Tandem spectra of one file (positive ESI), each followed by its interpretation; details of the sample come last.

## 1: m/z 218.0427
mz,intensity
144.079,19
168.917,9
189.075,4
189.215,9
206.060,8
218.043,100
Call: Ion formula C9H9NNaO4+; adduct and structure open. Another ion of the same compound would help confirm this. Elutes at 120 s.

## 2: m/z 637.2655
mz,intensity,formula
129.084,1,
319.134,10,C24H17N+•
320.143,4,C24H18N+
323.123,1,
340.942,2,
341.118,100,C26H15N+•
342.122,15,
343.126,6,
Call: Ion formula probably C48H33N2+. Estimated probability 0.63. Elutes at 130 s.
Structure candidates for C48H32N2 [M+H]+, most likely first: c1ccc(N(c2ccc(-c3ccc4ccccc4c3)cc2)c2ccc3ccc(-n4c5ccccc5c5cc6ccccc6cc54)cc3c2)cc1: 0.11 | c1ccc(N(c2cccc(-c3ccc4ccccc4c3)c2)c2cccc(-n3c4ccc5ccccc5c4c4c5ccccc5ccc43)c2)cc1: 0.04 | c1ccc(N(c2ccc(-c3ccc4ccccc4c3)cc2)c2ccc3cc(-n4c5ccccc5c5cc6ccccc6cc54)ccc3c2)cc1: 0.04 | c1ccc(-c2ccc(N(c3ccc4ccccc4c3)c3ccc4cc(-n5c6ccccc6c6cc7ccccc7cc65)ccc4c3)cc2)cc1: 0.04 | c1ccc(N(c2ccc(-c3cccc4ccccc34)cc2)c2ccc(-n3c4ccc5ccccc5c4c4c5ccccc5ccc43)cc2)cc1: 0.03 | none of these: 0.74

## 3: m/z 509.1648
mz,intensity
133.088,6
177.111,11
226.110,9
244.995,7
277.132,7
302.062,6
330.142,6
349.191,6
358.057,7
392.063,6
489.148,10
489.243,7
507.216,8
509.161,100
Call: Ion formula probably C22H30NaO12+. This scan alone may not settle the call. Elutes at 134 s.

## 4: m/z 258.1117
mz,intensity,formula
83.047,6,
137.072,6,
157.099,6,
167.058,6,
196.109,24,
197.008,8,
197.109,6,
212.104,12,
235.955,7,
238.891,6,
240.102,100,C15H14NO2+
243.262,6,
251.122,7,
258.112,93,precursor
Call: C15H16NO3+; most likely C15H15NO3 as [M+H]+. No structure assigned. Estimated probability 0.81. Elutes at 135 s.

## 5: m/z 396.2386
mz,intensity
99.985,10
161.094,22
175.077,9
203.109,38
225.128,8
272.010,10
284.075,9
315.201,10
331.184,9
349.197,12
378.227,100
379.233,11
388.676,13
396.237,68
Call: Ion formula probably C21H34NO6+. This scan alone may not settle the call. Elutes at 138 s.

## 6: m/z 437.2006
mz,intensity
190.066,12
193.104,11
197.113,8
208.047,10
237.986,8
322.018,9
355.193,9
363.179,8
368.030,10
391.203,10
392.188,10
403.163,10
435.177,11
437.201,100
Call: Ion formula probably C18H30N4NaO7+. Another ion of the same compound would help confirm this. Elutes at 145 s.

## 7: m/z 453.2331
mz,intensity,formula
80.055,10,
87.044,16,C4H7O2+
89.060,62,C4H9O2+
103.039,100,C4H7O3+
133.086,56,
147.066,16,
151.067,14,
155.100,16,
175.096,10,C8H15O4+
177.113,35,
195.094,26,
217.103,14,
221.141,10,
261.132,15,C12H21O6+
Call: Ion formula probably C20H37O11+. This scan alone may not settle the call. Estimated probability 0.80. Elutes at 201 s.

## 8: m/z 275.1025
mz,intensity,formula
122.061,4,
173.108,2,C11H13N2+
185.073,2,
186.084,2,
201.067,2,
201.104,7,
202.095,2,
213.105,2,
214.075,3,
215.084,2,
229.097,8,C13H13N2O2+
257.092,53,C14H13N2O3+
258.096,7,
275.103,100,precursor
Call: C14H15N2O4+; most likely C14H14N2O4 as [M+H]+. No structure assigned. This scan alone may not settle the call. Estimated probability 0.89. Elutes at 222 s.
Structure candidates for C14H14N2O4 [M+H]+, most likely first: CC(=O)c1[nH]c2c(c1CO)C(=O)C(N1CC1)=C(C)C2=O: 0.09 | Cn1c(C=CCO)c(O)c2c1C(=O)C=C(N1CC1)C2=O: 0.05 | none of these: 0.86

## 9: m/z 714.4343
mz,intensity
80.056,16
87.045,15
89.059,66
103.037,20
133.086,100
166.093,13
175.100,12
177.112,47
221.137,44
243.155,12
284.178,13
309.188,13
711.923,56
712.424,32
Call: Small ions: 89.059 C4H9O2+. Often a marker: 89.059 (polyethylene glycol unit); isomers are possible. No confident formula. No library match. Elutes at 224 s.

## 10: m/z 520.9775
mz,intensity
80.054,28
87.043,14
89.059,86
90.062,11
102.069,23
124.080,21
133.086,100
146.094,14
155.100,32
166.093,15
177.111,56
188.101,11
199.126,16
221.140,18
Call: Small ions: 89.059 C4H9O2+, 87.043 C4H7O2+. Often a marker: 89.059 (polyethylene glycol unit); isomers are possible. No confident formula. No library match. Elutes at 228 s.

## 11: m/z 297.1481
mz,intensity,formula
99.043,9,C5H7O2+
109.056,9,
121.064,17,C8H9O+
133.065,98,C9H9O+
147.080,100,C10H11O+
148.086,9,
149.062,15,
159.083,16,
177.089,10,
194.103,11,
261.094,9,
261.153,10,
279.138,19,C19H19O2+
297.147,15,precursor
Call: C19H21O3+; most likely C19H20O3 as [M+H]+. No structure assigned. This scan alone may not settle the call. Estimated probability 0.72. Elutes at 233 s.

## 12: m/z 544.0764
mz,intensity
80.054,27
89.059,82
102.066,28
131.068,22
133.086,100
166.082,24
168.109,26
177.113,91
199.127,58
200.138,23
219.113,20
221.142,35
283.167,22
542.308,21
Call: Small ions: 89.059 C4H9O2+. Often a marker: 89.059 (polyethylene glycol unit); isomers are possible. No confident formula. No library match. Elutes at 243 s.

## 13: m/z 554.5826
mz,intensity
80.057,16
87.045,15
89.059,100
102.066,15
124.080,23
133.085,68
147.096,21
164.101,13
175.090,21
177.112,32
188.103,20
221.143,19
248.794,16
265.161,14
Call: Small ions: 102.066 C3H8N3O+, 89.059 C4H9O2+, 87.045 C4H7O2+. Often a marker: 89.059 (polyethylene glycol unit); isomers are possible. No confident formula. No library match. Elutes at 244 s.

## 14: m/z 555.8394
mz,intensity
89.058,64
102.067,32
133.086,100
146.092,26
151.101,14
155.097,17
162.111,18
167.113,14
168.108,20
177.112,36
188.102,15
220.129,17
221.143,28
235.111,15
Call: No confident formula. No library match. Elutes at 244 s.

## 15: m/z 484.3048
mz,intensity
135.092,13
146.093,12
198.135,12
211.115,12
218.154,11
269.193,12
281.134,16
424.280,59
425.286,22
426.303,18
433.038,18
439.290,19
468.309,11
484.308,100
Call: Ion formula probably C29H42NO5+. This scan alone may not settle the call. Much of the strong signal is not assigned to this ion. Elutes at 249 s.

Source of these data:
Species: Homo sapiens
Acquired on: maXis
Study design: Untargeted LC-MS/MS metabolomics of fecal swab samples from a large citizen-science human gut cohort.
Clinical group: unhealthy (not otherwise specified)
Material: feces
Extract: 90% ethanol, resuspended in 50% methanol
Study: AmericanGut3K dataset
